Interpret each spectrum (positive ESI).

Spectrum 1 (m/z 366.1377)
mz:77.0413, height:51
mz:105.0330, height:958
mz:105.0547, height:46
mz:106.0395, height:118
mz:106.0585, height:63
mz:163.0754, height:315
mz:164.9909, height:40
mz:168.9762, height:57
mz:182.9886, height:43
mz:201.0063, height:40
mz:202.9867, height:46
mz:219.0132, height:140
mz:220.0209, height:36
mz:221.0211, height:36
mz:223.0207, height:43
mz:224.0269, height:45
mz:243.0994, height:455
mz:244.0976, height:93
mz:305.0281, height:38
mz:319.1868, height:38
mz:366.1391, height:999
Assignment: Ion formula probably C14H24NO10+. May be an in-source fragment. RT = 7.1 min.
Annotated peaks: 366.1391 precursor; 219.0132 C7H7O8+; 163.0754 C10H11O2+; 105.0547 C4H9O3+; 105.0330 C7H5O+

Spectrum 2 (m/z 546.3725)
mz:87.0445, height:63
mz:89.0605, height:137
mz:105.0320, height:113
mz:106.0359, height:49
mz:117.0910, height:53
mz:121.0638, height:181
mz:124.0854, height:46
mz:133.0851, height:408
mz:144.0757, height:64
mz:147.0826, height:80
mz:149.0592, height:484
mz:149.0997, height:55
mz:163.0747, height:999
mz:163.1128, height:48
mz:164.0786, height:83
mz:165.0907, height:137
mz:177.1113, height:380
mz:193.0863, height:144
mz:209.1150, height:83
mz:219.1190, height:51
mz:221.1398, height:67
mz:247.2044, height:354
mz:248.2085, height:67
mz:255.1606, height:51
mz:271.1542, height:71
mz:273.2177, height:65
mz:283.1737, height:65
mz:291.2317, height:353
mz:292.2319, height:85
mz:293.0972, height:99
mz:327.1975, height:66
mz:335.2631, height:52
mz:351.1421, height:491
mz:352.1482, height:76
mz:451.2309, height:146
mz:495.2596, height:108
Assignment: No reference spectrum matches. No formula scored well. By mass alone: 144.0757 C5H10N3O2+, 117.0910 C6H13O2+, 87.0445 C4H7O2+. RT = 7.1 min

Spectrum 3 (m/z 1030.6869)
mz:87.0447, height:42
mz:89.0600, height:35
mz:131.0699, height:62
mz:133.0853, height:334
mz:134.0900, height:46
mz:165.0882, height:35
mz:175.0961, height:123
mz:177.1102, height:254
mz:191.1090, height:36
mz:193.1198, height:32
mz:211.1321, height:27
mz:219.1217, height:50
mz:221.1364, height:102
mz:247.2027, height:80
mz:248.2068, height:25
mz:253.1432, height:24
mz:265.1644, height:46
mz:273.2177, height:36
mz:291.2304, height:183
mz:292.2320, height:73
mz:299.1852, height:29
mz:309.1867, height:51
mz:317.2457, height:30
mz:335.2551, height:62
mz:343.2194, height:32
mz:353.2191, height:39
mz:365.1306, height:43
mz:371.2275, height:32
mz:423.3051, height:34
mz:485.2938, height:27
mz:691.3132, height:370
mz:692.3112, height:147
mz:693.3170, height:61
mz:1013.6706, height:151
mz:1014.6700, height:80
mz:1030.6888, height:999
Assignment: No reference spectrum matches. No formula scored well. By mass alone: 131.0699 C6H11O3+, 89.0600 C4H9O2+. RT = 7.1 min

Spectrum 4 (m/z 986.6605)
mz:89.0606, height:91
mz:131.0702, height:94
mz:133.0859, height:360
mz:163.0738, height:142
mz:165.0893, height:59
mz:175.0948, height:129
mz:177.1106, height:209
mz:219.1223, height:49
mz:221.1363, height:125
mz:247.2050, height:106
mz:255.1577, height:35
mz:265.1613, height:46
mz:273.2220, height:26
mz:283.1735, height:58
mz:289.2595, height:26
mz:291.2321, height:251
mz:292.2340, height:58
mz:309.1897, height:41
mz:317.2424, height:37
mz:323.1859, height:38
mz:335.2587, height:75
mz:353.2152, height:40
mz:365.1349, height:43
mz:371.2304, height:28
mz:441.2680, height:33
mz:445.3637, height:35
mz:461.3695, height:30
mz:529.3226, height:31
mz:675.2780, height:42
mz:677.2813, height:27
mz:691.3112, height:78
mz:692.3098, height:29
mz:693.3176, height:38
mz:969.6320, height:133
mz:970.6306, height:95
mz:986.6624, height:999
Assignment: Ion formula probably C49H96NO18+. A better scan would help confirm this. RT = 7.1 min.
Annotated peaks: 986.6624 precursor; 970.6306 C48H92NO18+ (CH4 lost); 969.6320 C49H93O18+ (NH3 lost); 441.2680 C20H41O10+; 353.2152 C16H33O8+; 335.2587 C21H35O3+; 323.1859 C18H27O5+; 309.1897 C14H29O7+; 291.2321 C19H31O2+; 283.1735 C12H27O7+; 255.1577 C14H23O4+; 247.2050 C17H27O+; 219.1223 C10H19O5+; 133.0859 C6H13O3+; 131.0702 C6H11O3+

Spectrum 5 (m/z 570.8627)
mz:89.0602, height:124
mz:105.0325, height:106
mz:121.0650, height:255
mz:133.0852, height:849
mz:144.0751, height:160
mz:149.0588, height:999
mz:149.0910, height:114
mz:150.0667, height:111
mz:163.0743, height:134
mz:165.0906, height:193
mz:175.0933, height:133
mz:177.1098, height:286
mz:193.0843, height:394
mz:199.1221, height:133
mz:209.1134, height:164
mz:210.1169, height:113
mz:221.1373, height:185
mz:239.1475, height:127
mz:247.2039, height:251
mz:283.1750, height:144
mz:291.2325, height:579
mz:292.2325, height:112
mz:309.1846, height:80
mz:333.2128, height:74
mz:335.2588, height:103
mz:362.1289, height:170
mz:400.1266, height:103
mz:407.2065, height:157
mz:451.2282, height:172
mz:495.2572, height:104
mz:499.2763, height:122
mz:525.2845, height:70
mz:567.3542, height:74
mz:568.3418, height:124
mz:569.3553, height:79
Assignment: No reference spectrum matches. No formula scored well. By mass alone: 149.0910 C5H13N2O3+, 121.0650 C8H9O+, 89.0602 C4H9O2+. RT = 7.1 min

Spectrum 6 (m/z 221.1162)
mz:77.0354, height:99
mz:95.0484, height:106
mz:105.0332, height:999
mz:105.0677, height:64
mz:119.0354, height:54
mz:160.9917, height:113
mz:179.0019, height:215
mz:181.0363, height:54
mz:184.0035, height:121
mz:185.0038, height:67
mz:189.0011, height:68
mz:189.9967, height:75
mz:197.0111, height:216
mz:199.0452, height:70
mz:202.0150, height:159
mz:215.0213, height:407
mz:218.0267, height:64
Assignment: C13H17O3+; most likely C13H16O3 as [M+H]+. No structure assigned. Much of the strong signal is not assigned to this ion. RT = 7.2 min

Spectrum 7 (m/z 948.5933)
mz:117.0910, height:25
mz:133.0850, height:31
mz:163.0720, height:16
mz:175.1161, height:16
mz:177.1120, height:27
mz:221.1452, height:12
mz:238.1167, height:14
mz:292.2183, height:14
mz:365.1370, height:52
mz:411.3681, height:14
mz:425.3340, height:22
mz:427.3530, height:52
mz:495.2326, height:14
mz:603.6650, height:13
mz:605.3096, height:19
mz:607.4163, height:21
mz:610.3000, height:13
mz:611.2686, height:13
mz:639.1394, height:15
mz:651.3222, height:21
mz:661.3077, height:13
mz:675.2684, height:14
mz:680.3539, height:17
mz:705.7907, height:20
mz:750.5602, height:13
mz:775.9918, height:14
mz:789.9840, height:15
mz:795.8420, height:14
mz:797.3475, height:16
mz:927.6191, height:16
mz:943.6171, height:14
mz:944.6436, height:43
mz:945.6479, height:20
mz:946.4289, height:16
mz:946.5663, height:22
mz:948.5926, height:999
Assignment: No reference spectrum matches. No formula scored well. By mass alone: 117.0910 C6H13O2+. RT = 7.2 min

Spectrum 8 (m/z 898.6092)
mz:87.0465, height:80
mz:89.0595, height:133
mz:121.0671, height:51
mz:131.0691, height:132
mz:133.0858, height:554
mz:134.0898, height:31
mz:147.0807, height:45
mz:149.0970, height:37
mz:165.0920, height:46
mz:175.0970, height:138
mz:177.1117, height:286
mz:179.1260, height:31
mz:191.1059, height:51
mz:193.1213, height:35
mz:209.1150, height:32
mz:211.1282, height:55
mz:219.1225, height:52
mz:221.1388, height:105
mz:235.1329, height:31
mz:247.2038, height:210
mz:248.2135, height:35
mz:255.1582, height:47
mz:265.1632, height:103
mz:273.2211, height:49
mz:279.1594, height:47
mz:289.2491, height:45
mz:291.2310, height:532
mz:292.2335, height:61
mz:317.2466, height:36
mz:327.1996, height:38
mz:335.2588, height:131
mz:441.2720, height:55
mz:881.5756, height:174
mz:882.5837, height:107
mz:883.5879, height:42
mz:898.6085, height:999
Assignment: Tentatively CCCCCCCCCc1ccc(OCCOCCOCCOCCOCCOCCOCCOCCOCCOCCOCCOCCOCCOCCOCCO)cc1 (C45H84O16, [M+NH4]+). A better scan would help confirm this. RT = 7.2 min.
Ranked candidates for C45H84O16 [M+NH4]+: CCCCCCCCCc1ccc(OCCOCCOCCOCCOCCOCCOCCOCCOCCOCCOCCOCCOCCOCCOCCO)cc1 0.62; something else 0.38
Annotated peaks: 898.6085 precursor; 441.2720 C23H39NO7+•; 335.2588 C21H35O3+; 327.1996 C14H31O8+; 317.2466 C21H33O2+; 291.2310 C19H31O2+; 279.1594 C16H23O4+; 273.2211 C19H29O+; 265.1632 C12H25O6+; 255.1582 C14H23O4+; 247.2038 C17H27O+; 235.1329 C14H19O3+; 221.1388 C10H21O5+; 219.1225 C10H19O5+; 193.1213 C12H17O2+; 191.1059 C12H15O2+; 177.1117 C8H17O4+; 147.0807 C10H11O+; 133.0858 C6H13O3+; 131.0691 C6H11O3+; 89.0595 C4H9O2+

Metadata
Source: Homo sapiens
MS platform: maXis
Study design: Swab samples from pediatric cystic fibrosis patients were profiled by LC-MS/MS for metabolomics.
Method: maXis LC-MS/MS
Clinical group: pediatric cystic fibrosis
Dataset: Pediatric CF samples
Keywords: Cystic fibrosis, pediatric
